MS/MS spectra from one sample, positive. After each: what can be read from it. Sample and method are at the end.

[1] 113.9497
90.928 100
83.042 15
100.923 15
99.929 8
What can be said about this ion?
Likely inorganic or metal-containing ion. RT = 80 s

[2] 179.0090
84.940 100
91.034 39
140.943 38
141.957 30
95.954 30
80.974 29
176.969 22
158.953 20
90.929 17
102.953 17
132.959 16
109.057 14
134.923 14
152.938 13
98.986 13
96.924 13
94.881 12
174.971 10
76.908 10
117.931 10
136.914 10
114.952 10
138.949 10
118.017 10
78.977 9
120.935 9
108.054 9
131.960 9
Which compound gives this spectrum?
Likely inorganic or metal-containing ion. RT = 83 s

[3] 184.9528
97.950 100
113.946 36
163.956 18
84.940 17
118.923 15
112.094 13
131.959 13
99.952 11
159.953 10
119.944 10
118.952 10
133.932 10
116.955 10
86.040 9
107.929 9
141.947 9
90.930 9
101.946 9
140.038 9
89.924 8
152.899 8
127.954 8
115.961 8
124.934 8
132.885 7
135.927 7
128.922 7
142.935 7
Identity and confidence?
Likely inorganic or metal-containing ion. RT = 87 s

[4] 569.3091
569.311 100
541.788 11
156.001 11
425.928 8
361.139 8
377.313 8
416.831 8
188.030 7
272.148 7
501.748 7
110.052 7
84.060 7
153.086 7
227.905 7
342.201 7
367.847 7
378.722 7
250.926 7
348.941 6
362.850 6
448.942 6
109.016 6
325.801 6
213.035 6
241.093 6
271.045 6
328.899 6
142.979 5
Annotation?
Ion formula probably C29H41N6O6+. This ion alone may not settle the call. RT = 163 s

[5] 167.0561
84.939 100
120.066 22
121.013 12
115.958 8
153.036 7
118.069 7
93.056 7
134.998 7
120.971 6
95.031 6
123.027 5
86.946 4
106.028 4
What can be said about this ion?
Precursor loses C2H6O to 121.013. RT = 317 s

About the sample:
Instrument: maXis
Study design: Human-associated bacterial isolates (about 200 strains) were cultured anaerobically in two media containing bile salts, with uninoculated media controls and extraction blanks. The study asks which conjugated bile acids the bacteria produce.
Sample: method: polar C18 reverse phase, positive ESI, maXis Q-ToF; run type: blank
Study: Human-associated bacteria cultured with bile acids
